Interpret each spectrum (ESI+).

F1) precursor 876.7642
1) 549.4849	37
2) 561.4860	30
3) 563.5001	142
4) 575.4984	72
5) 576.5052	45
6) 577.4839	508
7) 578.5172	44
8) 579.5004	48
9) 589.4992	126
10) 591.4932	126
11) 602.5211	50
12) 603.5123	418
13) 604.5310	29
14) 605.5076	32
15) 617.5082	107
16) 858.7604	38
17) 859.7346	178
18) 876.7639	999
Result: Ion C54H102NO7+, likely [M+NH4]+ of C54H98O7; structure open. RT 9.4 min.
Peaks: 549.4849 C35H65O4+; 561.4860 C36H65O4+; 563.5001 C36H67O4+; 575.4984 C37H67O4+; 577.4839 C36H65O5+; 578.5172 C36H68NO4+; 579.5004 C36H67O5+; 589.4992 C34H69O7+; 591.4932 C37H67O5+; 604.5310 C38H70NO4+; 859.7346 C54H99O7+ (NH3 lost); 876.7639 C54H102NO7+ precursor

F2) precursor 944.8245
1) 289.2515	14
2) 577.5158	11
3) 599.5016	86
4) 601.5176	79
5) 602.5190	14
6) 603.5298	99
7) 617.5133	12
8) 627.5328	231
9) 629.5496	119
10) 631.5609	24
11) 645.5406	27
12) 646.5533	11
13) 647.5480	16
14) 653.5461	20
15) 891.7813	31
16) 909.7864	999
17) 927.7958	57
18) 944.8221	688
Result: Ion formula probably C59H110NO7+. RT 9.4 min.
Peaks: 599.5016 C39H67O4+; 601.5176 C39H69O4+; 603.5298 C39H71O4+; 627.5328 C41H71O4+; 629.5496 C41H73O4+; 909.7864 C59H105O6+ (H2O + NH3 lost); 927.7958 C59H107O7+ (NH3 lost); 944.8221 C59H110NO7+ precursor

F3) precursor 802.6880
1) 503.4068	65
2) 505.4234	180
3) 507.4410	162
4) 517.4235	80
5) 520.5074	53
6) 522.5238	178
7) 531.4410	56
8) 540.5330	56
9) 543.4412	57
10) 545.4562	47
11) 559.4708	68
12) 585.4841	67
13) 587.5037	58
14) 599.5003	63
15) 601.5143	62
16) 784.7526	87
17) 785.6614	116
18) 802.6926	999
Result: Ion formula probably C50H92NO6+. RT 9.5 min.
Peaks: 503.4068 C32H55O4+; 505.4234 C32H57O4+; 507.4410 C32H59O4+; 517.4235 C33H57O4+; 520.5074 C34H66NO2+; 522.5238 C34H68NO2+; 531.4410 C34H59O4+; 540.5330 C34H70NO3+; 543.4412 C35H59O4+; 545.4562 C35H61O4+; 559.4708 C36H63O4+; 585.4841 C38H65O4+; 587.5037 C38H67O4+; 599.5003 C39H67O4+; 601.5143 C39H69O4+; 785.6614 C50H89O6+ (NH3 lost); 802.6926 C50H92NO6+ precursor

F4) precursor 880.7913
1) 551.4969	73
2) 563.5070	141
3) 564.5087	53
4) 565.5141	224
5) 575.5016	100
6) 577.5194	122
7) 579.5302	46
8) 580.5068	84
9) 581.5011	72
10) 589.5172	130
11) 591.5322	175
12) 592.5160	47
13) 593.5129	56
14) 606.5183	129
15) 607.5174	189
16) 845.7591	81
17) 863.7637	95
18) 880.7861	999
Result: Losses from the precursor: NH3 to 863.7637, H2O + NH3 to 845.7591. Formula: undetermined. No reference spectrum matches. RT 9.5 min.

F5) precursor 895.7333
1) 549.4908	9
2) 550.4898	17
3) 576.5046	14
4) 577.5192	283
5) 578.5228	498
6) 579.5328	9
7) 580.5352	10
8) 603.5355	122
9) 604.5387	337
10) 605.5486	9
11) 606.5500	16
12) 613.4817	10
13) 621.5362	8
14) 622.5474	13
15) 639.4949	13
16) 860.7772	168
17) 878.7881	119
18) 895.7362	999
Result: Ion formula probably C55H100NaO7+. RT 9.5 min.

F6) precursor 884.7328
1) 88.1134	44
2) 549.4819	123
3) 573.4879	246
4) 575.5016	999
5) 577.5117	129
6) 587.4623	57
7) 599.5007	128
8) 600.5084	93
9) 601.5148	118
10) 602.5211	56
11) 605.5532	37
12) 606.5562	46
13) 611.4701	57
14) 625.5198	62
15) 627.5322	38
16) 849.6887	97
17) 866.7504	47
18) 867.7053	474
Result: Ion formula probably C55H98NO7+. RT 9.5 min.
Peaks: 573.4879 C37H65O4+; 575.5016 C37H67O4+; 587.4623 C37H63O5+; 599.5007 C39H67O4+; 601.5148 C39H69O4+; 611.4701 C39H63O5+; 625.5198 C41H69O4+; 867.7053 C55H95O7+ (NH3 lost)

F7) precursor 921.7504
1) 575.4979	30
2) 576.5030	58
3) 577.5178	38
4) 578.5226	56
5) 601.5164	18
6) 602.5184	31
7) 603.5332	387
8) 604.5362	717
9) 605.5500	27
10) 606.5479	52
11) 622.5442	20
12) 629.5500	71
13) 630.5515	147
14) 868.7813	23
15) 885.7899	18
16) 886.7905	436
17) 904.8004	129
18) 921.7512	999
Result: Ion formula probably C57H102NaO7+. RT 9.5 min.
Peaks: 575.4979 C35H68NaO4+; 921.7512 C57H102NaO7+ precursor

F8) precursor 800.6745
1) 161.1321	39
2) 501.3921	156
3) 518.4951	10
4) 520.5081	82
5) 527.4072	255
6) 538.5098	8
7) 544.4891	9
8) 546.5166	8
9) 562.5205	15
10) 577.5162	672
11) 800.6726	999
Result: Ion formula probably C50H90NO6+. RT 9.5 min.
Peaks: 161.1321 C12H17+; 501.3921 C32H53O4+; 520.5081 C34H66NO2+; 527.4072 C34H55O4+; 577.5162 C37H69O4+; 800.6726 C50H90NO6+ precursor

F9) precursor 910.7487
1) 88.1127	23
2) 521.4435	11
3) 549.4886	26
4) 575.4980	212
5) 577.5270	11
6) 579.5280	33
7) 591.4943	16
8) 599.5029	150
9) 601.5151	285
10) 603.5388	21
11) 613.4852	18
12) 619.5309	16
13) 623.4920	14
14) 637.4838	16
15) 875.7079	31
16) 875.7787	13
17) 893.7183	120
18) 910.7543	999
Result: Ion C57H100NO7+, likely [M+NH4]+ of C57H96O7; structure open. Likely class: Glycerolipids. RT 9.5 min.
Peaks: 549.4886 C35H65O4+; 591.4943 C37H67O5+; 599.5029 C39H67O4+; 601.5151 C39H69O4+; 613.4852 C39H65O5+; 619.5309 C39H71O5+; 637.4838 C41H65O5+; 875.7079 C57H95O6+ (H2O + NH3 lost); 893.7183 C57H97O7+ (NH3 lost); 910.7543 C57H100NO7+ precursor

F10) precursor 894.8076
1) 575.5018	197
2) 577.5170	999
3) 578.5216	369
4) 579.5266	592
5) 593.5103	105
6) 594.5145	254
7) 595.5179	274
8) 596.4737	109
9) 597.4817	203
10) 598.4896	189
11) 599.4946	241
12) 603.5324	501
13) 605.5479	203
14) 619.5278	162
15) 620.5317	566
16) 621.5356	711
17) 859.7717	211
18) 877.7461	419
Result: Ion formula probably C55H108NO7+. Likely class: Glycerolipids. RT 9.6 min.
Peaks: 577.5170 C37H69O4+; 593.5103 C37H69O5+; 605.5479 C39H73O4+; 620.5317 C39H72O5+•; 621.5356 C38H71NO5+•; 859.7717 C55H103O6+ (H2O + NH3 lost)

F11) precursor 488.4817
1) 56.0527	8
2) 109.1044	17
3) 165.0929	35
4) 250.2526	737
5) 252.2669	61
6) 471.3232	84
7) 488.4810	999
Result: A weak lead: Cer 33:1;O2, C33H65NO3, [M+H-2H2O]+. RT 9.6 min.
Peaks: 250.2526 C17H32N+; 252.2669 C17H34N+; 488.4810 C33H62NO+ precursor

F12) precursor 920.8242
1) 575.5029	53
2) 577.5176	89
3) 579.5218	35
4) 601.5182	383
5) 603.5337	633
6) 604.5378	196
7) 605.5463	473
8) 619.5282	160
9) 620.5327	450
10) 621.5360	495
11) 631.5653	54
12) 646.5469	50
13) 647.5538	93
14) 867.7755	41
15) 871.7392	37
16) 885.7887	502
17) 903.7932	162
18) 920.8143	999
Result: Losses from the precursor: H2O + NH3 to 885.7887. Formula: undetermined. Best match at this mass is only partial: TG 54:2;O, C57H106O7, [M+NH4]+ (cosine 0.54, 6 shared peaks). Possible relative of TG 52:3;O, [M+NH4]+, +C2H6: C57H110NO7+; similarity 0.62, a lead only. RT 9.6 min.

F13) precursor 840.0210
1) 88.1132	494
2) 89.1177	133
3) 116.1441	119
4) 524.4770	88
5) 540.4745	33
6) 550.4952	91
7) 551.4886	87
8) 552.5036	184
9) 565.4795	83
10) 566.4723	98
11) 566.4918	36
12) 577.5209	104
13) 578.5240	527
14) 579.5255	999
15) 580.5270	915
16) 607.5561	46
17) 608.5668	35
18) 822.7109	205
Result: By mass alone: 116.1441 C7H18N+, 88.1132 C5H14N+. Formula: undetermined. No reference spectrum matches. RT 9.7 min.

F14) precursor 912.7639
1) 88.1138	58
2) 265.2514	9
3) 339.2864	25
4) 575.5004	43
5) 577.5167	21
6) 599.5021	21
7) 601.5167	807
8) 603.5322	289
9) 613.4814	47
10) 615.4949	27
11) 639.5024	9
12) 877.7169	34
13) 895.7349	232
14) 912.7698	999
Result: Ion formula probably C57H102NO7+. RT 9.7 min.
Peaks: 575.5004 C37H67O4+; 601.5167 C39H69O4+; 603.5322 C39H71O4+; 613.4814 C39H65O5+; 895.7349 C57H99O7+ (NH3 lost); 912.7698 C57H102NO7+ precursor

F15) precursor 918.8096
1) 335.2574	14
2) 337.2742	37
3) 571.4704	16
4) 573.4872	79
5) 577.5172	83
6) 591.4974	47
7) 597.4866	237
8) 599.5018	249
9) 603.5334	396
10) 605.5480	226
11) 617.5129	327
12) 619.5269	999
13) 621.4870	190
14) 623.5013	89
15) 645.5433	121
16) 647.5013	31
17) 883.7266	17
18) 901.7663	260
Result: Ion formula probably C57H108NO7+. RT 9.7 min.
Peaks: 573.4872 C37H65O4+; 577.5172 C37H69O4+; 591.4974 C37H67O5+; 603.5334 C39H71O4+; 605.5480 C39H73O4+; 617.5129 C39H69O5+; 619.5269 C39H71O5+; 645.5433 C41H73O5+

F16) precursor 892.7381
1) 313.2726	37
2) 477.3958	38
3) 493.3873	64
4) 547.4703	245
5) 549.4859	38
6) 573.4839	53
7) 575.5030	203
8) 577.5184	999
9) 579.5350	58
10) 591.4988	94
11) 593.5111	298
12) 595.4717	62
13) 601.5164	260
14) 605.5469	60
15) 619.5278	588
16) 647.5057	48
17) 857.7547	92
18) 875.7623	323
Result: Ion formula probably C55H99NNaO6+. Another ion of the same compound would help confirm this. RT 9.8 min.

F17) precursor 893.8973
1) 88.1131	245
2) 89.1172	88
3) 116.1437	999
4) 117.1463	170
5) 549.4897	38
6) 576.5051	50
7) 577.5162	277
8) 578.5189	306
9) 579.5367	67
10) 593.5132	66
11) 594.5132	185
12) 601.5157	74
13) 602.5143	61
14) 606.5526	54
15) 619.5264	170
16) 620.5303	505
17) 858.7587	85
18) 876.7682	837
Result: By mass alone: 116.1437 C7H18N+, 88.1131 C5H14N+. Formula: undetermined. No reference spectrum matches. RT 10.0 min.

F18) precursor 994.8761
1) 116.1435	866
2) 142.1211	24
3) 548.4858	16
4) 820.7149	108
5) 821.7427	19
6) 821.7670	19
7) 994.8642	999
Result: Ion formula probably C64H116NO6+. RT 10.0 min.
Peaks: 820.7149 C54H94NO4+

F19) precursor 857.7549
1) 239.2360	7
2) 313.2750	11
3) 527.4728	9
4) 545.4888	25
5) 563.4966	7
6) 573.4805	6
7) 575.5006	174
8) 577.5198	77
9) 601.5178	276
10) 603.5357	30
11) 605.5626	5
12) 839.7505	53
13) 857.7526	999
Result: Ion formula probably C55H101O6+. RT 10.3 min.
Peaks: 545.4888 C36H65O3+; 575.5006 C37H67O4+; 577.5198 C37H69O4+; 601.5178 C39H69O4+; 603.5357 C39H71O4+; 839.7505 C55H99O5+ (H2O lost); 857.7526 C55H101O6+ precursor

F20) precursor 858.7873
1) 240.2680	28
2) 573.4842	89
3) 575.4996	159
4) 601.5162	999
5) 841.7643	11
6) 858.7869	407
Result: Ion formula probably C55H104NO5+. RT 10.7 min.
Peaks: 573.4842 C37H65O4+; 575.4996 C37H67O4+; 601.5162 C39H69O4+; 858.7869 C55H104NO5+ precursor

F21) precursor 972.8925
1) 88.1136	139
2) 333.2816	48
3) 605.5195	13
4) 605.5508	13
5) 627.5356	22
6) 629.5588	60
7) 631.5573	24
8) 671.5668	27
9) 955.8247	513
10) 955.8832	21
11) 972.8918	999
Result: Ion formula probably C62H118NO6+. RT 10.7 min.

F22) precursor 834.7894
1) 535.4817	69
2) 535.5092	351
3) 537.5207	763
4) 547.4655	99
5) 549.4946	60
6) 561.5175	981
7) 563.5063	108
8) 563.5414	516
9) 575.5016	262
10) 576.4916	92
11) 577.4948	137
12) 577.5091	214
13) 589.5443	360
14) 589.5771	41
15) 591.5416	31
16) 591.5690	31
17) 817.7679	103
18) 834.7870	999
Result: Composition C53H104NO5+; not identified further. Likely class: Glycerolipids. RT 10.8 min.
Peaks: 535.5092 C35H67O3+; 537.5207 C35H69O3+; 563.5063 C36H67O4+; 563.5414 C37H71O3+; 577.5091 C36H67NO4+•; 589.5443 C38H71NO3+•; 817.7679 C53H101O5+ (NH3 lost); 834.7870 C53H104NO5+ precursor

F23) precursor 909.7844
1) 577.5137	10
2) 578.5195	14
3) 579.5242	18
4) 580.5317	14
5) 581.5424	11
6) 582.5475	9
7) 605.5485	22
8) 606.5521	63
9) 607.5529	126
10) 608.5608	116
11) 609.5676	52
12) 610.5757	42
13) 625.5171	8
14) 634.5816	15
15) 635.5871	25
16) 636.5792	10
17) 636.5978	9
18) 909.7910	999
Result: Ion formula probably C57H106NaO6+. A better scan would help confirm this. RT 10.9 min.

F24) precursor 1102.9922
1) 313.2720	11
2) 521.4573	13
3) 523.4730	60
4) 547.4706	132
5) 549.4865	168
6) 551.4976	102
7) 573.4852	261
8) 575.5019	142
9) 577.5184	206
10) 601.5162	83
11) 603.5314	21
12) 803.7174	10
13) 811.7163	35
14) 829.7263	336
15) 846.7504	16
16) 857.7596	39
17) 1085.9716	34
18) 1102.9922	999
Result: Ion formula probably C69H132NO8+. RT 11.1 min.

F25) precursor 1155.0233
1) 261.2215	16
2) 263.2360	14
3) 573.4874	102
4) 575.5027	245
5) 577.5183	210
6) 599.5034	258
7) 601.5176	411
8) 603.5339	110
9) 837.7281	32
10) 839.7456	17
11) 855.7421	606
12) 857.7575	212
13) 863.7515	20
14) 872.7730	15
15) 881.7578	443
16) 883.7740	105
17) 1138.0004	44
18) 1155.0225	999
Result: Tentatively CCCCCC=CCC=CCCCCCCCC(=O)OCC(COC(=O)CCCCCCCC=CCC=CCCCCC)OC(=O)CCCCCC(CCCCCCCCCCC)OC(=O)CCCCCCCCCCCCCCC or a related isomer (C73H132O8, [M+NH4]+). Likely class: Glycerolipids. RT 11.1 min.
Peaks: 837.7281 C55H97O5+; 855.7421 C55H99O6+; 857.7575 C55H101O6+; 881.7578 C57H101O6+; 883.7740 C57H103O6+; 1138.0004 C73H133O8+ (NH3 lost); 1155.0225 C73H136NO8+ precursor
Possible structures for C73H132O8 [M+NH4]+ (probability): CCCCCC=CCC=CCCCCCCCC(=O)OCC(COC(=O)CCCCCCCC=CCC=CCCCCC)OC(=O)CCCCCCCC(CCCCCCCCC)OC(=O)CCCCCCCCCCCCCCC: 0.22; CCCCCC=CCC=CCCCCCCCC(=O)OCC(COC(=O)CCCCCCCC=CCC=CCCCCC)OC(=O)CCCCCC(CCCCCCCCCCC)OC(=O)CCCCCCCCCCCCCCC: 0.18; CCCCCC=CCC=CCCCCCCCC(=O)OCC(COC(=O)CCCCCCCC=CCC=CCCCCC)OC(=O)CCCC(CCCCCCCCCCCCC)OC(=O)CCCCCCCCCCCCCCC: 0.13; none of these: 0.47

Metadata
Species: Homo sapiens
Sample: material: white adipose tissue; treatment: vehicle control (untreated); method: positive ion mode
Study: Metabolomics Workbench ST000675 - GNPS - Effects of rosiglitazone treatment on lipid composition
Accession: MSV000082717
